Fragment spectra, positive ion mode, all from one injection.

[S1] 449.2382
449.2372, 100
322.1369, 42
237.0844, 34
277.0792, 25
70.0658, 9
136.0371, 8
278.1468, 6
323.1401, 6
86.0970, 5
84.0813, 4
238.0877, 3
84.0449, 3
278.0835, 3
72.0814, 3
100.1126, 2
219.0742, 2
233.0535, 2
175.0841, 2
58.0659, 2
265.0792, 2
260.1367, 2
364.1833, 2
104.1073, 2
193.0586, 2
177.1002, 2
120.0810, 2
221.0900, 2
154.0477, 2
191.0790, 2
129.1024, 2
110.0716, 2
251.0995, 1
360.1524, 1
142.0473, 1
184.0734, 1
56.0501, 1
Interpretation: Small ions: 100.1126 C6H14N+, 86.0970 C5H12N+, 84.0813 C5H10N+, 84.0449 C4H6NO+, 72.0814 C4H10N+, 70.0658 C4H8N+. Formula: undetermined. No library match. tR 2.2 min.

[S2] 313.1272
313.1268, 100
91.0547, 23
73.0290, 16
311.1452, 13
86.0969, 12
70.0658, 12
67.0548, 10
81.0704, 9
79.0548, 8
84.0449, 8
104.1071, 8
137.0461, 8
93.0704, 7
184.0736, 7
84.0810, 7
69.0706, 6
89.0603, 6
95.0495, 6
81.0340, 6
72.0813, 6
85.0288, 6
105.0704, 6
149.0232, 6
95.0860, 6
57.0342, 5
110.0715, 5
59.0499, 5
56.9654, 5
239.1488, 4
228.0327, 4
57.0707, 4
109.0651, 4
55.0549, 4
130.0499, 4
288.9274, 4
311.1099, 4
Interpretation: Small ions: 137.0461 C5H5N4O+, 130.0499 C5H8NO3+, 110.0715 C5H8N3+, 109.0651 C7H9O+, 105.0704 C8H9+, 104.1071 C5H14NO+, 95.0860 C7H11+, 95.0495 C6H7O+, 93.0704 C7H9+, 91.0547 C7H7+, 89.0603 C4H9O2+, 86.0969 C5H12N+, 85.0288 C4H5O2+, 84.0810 C5H10N+, 84.0449 C4H6NO+, 81.0704 C6H9+, 81.0340 C5H5O+, 79.0548 C6H7+, 73.0290 C3H5O2+, 72.0813 C4H10N+, 70.0658 C4H8N+, 69.0706 C5H9+, 67.0548 C5H7+, 59.0499 C3H7O+, 57.0707 C4H9+, 57.0342 C3H5O+, 55.0549 C4H7+. Formula: undetermined. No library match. tR 2.2 min.

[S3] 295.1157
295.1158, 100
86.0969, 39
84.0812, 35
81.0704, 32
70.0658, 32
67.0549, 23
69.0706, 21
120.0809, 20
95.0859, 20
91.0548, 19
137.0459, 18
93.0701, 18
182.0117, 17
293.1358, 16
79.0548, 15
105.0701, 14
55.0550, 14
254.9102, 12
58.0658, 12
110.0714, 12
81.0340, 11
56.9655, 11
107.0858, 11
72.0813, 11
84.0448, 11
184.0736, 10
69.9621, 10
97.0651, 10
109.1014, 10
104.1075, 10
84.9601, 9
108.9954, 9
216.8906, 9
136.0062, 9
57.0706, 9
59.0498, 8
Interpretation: Small ions: 120.0809 C8H10N+, 110.0714 C5H8N3+, 109.1014 C8H13+, 107.0858 C8H11+, 105.0701 C8H9+, 104.1075 C5H14NO+, 97.0651 C6H9O+, 95.0859 C7H11+, 93.0701 C7H9+, 91.0548 C7H7+, 86.0969 C5H12N+, 84.0812 C5H10N+, 84.0448 C4H6NO+, 81.0704 C6H9+, 81.0340 C5H5O+, 79.0548 C6H7+, 72.0813 C4H10N+, 70.0658 C4H8N+, 69.0706 C5H9+, 67.0549 C5H7+, 59.0498 C3H7O+, 58.0658 C3H8N+, 57.0706 C4H9+, 55.0550 C4H7+. Candidate ion formulas, none certain: C11H15N6O4+, score 0.32. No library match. tR 2.2 min.

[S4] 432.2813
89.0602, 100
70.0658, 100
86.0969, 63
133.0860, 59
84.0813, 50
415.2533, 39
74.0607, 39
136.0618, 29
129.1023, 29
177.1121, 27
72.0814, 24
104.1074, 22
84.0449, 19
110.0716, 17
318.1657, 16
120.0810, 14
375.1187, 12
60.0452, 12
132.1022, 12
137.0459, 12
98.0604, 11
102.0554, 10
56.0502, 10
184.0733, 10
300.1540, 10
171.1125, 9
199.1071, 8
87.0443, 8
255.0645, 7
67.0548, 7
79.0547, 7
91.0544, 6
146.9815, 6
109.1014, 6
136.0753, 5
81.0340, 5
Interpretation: Ion formula probably C18H42NO10+. Class: Organooxygen compounds. A better scan would help confirm this. tR 2.2 min.
Peak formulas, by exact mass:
  67.0548 C5H7+
  79.0547 C6H7+
  81.0340 C5H5O+
  87.0443 C4H7O2+
  89.0602 C4H9O2+
  91.0544 C7H7+
  109.1014 C8H13+
  133.0860 C6H13O3+
  177.1121 C8H17O4+
  184.0733 C9H12O4+•
  415.2533 C18H39O10+ (loss of NH3)

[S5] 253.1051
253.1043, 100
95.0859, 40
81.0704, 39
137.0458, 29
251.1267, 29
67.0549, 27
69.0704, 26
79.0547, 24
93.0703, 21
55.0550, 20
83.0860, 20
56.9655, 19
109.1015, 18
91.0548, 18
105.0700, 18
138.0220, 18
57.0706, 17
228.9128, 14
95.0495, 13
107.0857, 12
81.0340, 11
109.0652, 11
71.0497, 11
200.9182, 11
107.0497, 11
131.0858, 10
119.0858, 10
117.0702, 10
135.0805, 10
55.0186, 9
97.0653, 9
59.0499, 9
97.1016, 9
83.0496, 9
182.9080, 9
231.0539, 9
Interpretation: Ion formula probably C11H18NaO5+. The call may need more than this one scan. tR 2.2 min.
Peak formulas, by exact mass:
  55.0186 C3H3O+
  55.0550 C4H7+
  57.0706 C4H9+
  59.0499 C3H7O+
  67.0549 C5H7+
  69.0704 C5H9+
  71.0497 C4H7O+
  79.0547 C6H7+
  81.0340 C5H5O+
  81.0704 C6H9+
  83.0496 C5H7O+
  83.0860 C6H11+
  91.0548 C7H7+
  93.0703 C7H9+
  95.0495 C6H7O+
  95.0859 C7H11+
  97.0653 C6H9O+
  97.1016 C7H13+
  105.0700 C8H9+
  107.0497 C7H7O+
  107.0857 C8H11+
  109.0652 C7H9O+
  109.1015 C8H13+
  117.0702 C9H9+
  119.0858 C9H11+
  131.0858 C10H11+
  135.0805 C9H11O+
  137.0458 C4H9O5+
  253.1043 C11H18NaO5+ precursor

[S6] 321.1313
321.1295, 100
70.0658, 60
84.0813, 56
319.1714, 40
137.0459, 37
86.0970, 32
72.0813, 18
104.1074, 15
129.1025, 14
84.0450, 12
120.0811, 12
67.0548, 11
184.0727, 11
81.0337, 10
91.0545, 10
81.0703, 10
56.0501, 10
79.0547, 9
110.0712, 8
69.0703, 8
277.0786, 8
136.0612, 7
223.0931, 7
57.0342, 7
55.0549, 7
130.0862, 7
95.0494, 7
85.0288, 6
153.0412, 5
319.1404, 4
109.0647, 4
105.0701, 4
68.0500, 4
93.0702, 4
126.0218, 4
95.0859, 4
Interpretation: Small ions: 129.1025 C6H13N2O+, 120.0811 C8H10N+, 110.0712 C5H8N3+, 105.0701 C8H9+, 104.1074 C5H14NO+, 95.0859 C7H11+, 95.0494 C6H7O+, 93.0702 C7H9+, 91.0545 C7H7+, 86.0970 C5H12N+, 85.0288 C4H5O2+, 84.0813 C5H10N+, 84.0450 C4H6NO+, 81.0703 C6H9+, 81.0337 C5H5O+, 79.0547 C6H7+, 72.0813 C4H10N+, 70.0658 C4H8N+, 69.0703 C5H9+, 68.0500 C4H6N+, 67.0548 C5H7+, 57.0342 C3H5O+, 56.0501 C3H6N+, 55.0549 C4H7+. Formula: undetermined. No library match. tR 2.2 min.

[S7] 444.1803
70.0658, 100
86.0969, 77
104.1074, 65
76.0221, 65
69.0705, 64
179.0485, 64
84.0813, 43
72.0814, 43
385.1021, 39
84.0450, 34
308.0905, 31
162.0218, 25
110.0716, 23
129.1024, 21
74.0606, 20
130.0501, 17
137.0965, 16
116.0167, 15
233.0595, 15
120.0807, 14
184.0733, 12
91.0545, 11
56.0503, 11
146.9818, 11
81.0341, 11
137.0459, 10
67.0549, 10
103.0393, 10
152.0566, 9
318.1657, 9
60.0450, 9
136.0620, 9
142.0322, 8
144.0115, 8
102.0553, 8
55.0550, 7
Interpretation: Ion C19H30N3O7S+, likely [M+H]+ of C19H29N3O7S; structure open. tR 2.2 min.
Peak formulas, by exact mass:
  55.0550 C4H7+
  56.0503 C3H6N+
  60.0450 C2H6NO+
  67.0549 C5H7+
  69.0705 C5H9+
  70.0658 C4H8N+
  72.0814 C4H10N+
  74.0606 C3H8NO+
  76.0221 C2H6NS+
  81.0341 C5H5O+
  84.0450 C4H6NO+
  84.0813 C5H10N+
  86.0969 C5H12N+
  91.0545 C7H7+
  102.0553 C4H8NO2+
  103.0393 C4H7O3+
  104.1074 C5H14NO+
  110.0716 C5H8N3+
  116.0167 C4H6NOS+
  120.0807 C8H10N+
  129.1024 C6H13N2O+
  130.0501 C5H8NO3+
  137.0459 C4H9O5+
  137.0965 C9H13O+
  142.0322 C6H8NOS+
  144.0115 C5H6NO2S+
  152.0566 C4H10NO5+
  179.0485 C5H11N2O3S+
  184.0733 C9H12O4+•
  308.0905 C15H16O7+•
Ranked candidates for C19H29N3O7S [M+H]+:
  CCCCC=CC=CC(=O)NC(CCC(=O)NC(CS)C(=O)NCC(=O)O)C(=O)O (in silico) 0.20
  not listed 0.80

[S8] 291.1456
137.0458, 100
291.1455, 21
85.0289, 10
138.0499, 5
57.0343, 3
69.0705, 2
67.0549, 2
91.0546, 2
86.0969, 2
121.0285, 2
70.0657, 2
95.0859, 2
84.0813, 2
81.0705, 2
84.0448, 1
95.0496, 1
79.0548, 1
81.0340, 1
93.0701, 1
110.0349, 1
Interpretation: Small ions: 85.0289 C4H5O2+. Candidate ion formulas, none certain: C14H19N4O3+, score 0.33. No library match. tR 2.2 min.

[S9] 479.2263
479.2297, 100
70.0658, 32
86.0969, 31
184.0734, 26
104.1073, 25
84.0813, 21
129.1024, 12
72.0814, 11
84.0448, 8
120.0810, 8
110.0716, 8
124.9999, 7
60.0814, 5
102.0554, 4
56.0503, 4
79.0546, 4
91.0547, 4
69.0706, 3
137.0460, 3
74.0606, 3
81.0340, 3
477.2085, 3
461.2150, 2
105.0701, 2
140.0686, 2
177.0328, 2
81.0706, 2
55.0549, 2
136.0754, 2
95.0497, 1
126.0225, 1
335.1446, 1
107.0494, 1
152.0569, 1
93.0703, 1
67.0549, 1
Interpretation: Small ions: 120.0810 C8H10N+, 110.0716 C5H8N3+, 105.0701 C8H9+, 104.1073 C5H14NO+, 102.0554 C4H8NO2+, 91.0547 C7H7+, 86.0969 C5H12N+, 84.0813 C5H10N+, 84.0448 C4H6NO+, 81.0706 C6H9+, 81.0340 C5H5O+, 79.0546 C6H7+, 74.0606 C3H8NO+, 72.0814 C4H10N+, 70.0658 C4H8N+, 69.0706 C5H9+, 60.0814 C3H10N+, 56.0503 C3H6N+, 55.0549 C4H7+. Formula: undetermined. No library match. tR 2.2 min.

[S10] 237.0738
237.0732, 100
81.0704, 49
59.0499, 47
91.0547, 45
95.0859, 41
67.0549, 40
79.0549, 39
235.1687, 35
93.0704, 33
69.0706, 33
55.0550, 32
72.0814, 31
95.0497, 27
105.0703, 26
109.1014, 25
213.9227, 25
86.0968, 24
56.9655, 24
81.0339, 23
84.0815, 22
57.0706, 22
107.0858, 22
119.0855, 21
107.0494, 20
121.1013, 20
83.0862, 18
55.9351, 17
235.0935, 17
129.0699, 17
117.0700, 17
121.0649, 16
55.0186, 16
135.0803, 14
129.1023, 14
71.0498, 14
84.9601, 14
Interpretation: Small ions: 119.0855 C9H11+, 109.1014 C8H13+, 107.0858 C8H11+, 107.0494 C7H7O+, 105.0703 C8H9+, 95.0859 C7H11+, 95.0497 C6H7O+, 93.0704 C7H9+, 91.0547 C7H7+, 86.0968 C5H12N+, 84.0815 C5H10N+, 83.0862 C6H11+, 81.0704 C6H9+, 81.0339 C5H5O+, 79.0549 C6H7+, 72.0814 C4H10N+, 71.0498 C4H7O+, 69.0706 C5H9+, 67.0549 C5H7+, 59.0499 C3H7O+, 57.0706 C4H9+, 55.0550 C4H7+, 55.0186 C3H3O+. Formula: undetermined. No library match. tR 2.2 min.

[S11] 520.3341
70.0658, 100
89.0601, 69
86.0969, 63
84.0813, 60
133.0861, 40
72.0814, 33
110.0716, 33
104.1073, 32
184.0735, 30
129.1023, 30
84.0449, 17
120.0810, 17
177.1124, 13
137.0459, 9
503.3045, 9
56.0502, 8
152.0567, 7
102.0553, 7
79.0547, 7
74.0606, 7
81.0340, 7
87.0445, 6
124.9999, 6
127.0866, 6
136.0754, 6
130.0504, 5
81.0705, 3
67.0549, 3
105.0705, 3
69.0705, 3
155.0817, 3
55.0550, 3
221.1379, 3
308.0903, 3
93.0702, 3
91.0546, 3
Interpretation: Small ions: 130.0504 C5H8NO3+, 120.0810 C8H10N+, 110.0716 C5H8N3+, 104.1073 C5H14NO+, 102.0553 C4H8NO2+, 89.0601 C4H9O2+, 87.0445 C4H7O2+, 86.0969 C5H12N+, 84.0813 C5H10N+, 84.0449 C4H6NO+, 81.0340 C5H5O+, 79.0547 C6H7+, 74.0606 C3H8NO+, 72.0814 C4H10N+, 70.0658 C4H8N+, 56.0502 C3H6N+. Candidate ion formulas, none certain: C23H46N5O8+, score 0.45. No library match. tR 2.2 min.

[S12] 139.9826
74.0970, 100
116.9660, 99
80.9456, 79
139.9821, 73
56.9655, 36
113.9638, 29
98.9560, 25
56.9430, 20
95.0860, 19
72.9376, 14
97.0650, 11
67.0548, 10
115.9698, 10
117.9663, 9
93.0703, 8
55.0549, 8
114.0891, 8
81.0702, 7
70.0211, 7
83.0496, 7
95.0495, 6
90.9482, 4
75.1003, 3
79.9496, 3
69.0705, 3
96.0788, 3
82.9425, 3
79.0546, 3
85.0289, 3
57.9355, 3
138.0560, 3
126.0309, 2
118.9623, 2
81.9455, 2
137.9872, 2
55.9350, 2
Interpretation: Reads as inorganic or metal-containing ion. tR 2.2 min.

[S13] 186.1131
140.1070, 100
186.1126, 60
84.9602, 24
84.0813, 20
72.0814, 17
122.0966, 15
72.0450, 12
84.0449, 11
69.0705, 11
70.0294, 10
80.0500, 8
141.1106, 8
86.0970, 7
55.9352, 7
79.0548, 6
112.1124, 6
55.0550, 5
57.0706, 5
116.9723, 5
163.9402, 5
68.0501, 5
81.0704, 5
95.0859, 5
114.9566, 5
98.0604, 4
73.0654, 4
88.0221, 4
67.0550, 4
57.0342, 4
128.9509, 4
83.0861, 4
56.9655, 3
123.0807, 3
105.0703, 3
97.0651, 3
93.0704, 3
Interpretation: Ion C9H16NO3+, likely [M+H]+ of C9H15NO3; structure open. tR 2.2 min.
Peak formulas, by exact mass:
  55.0550 C4H7+
  57.0706 C4H9+
  67.0550 C5H7+
  68.0501 C4H6N+
  69.0705 C5H9+
  70.0294 C3H4NO+
  72.0450 C3H6NO+
  72.0814 C4H10N+
  73.0654 C4H9O+
  79.0548 C6H7+
  80.0500 C5H6N+
  81.0704 C6H9+
  84.0449 C4H6NO+
  84.0813 C5H10N+
  86.0970 C5H12N+
  95.0859 C7H11+ (loss of C2H5NO3)
  98.0604 C5H8NO+ (loss of C4H8O2)
  112.1124 C7H14N+ (loss of C2H2O3)
  122.0966 C8H12N+ (loss of CH2O2 + H2O)
  140.1070 C8H14NO+ (loss of CH2O2)
  186.1126 C9H16NO3+ precursor

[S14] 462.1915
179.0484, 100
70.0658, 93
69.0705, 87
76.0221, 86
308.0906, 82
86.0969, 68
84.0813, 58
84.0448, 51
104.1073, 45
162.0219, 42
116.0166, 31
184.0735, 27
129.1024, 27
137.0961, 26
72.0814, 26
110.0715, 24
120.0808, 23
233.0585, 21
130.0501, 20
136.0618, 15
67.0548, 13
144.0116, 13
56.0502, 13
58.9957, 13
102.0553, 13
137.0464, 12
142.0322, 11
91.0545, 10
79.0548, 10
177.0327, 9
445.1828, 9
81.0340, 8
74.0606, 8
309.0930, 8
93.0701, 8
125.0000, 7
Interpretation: Small ions: 137.0464 C5H5N4O+, 130.0501 C5H8NO3+, 120.0808 C8H10N+, 110.0715 C5H8N3+, 104.1073 C5H14NO+, 102.0553 C4H8NO2+, 93.0701 C7H9+, 91.0545 C7H7+, 86.0969 C5H12N+, 84.0813 C5H10N+, 84.0448 C4H6NO+, 81.0340 C5H5O+, 79.0548 C6H7+, 74.0606 C3H8NO+, 72.0814 C4H10N+, 70.0658 C4H8N+, 69.0705 C5H9+, 67.0548 C5H7+, 56.0502 C3H6N+. Formula: undetermined. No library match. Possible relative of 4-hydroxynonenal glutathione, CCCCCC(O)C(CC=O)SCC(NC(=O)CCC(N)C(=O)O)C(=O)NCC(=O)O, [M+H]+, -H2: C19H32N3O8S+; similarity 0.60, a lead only. tR 2.2 min.

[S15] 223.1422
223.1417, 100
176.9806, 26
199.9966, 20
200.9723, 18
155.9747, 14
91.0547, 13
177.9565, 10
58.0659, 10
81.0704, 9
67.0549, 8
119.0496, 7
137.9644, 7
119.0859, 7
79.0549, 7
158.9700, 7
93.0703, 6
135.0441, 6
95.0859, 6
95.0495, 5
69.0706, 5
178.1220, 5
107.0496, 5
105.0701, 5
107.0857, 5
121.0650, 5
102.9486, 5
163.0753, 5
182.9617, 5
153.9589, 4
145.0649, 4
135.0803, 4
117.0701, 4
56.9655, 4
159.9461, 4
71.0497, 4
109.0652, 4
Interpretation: Mass differences fit CH3NO to 178.1220. Small ions: 95.0859 C7H11+, 81.0704 C6H9+, 71.0497 C4H7O+, 69.0706 C5H9+, 67.0549 C5H7+, 58.0659 C3H8N+. Formula: undetermined. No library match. tR 2.2 min.

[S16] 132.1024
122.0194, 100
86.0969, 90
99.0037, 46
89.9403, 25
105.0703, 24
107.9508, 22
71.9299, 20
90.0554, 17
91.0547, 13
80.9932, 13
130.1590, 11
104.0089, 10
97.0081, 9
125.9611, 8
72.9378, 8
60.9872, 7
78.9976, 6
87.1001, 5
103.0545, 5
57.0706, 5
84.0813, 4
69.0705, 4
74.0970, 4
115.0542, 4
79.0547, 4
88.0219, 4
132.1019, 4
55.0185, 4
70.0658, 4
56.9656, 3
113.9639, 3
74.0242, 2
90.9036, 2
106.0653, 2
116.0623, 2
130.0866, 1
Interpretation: Ion C6H14NO2+, likely [M+H]+ of C6H13NO2; structure open. Much of the strong signal is not assigned to this ion. tR 2.2 min.

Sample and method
Species: Mus musculus
Instrument: Q Exactive
Sample: material: heart slices; method: C8 column, positive mode, Q Exactive; latitude and longitude as deposited: 35.19 N, 97.44 W; extract: methanol-water (1:1)
Title: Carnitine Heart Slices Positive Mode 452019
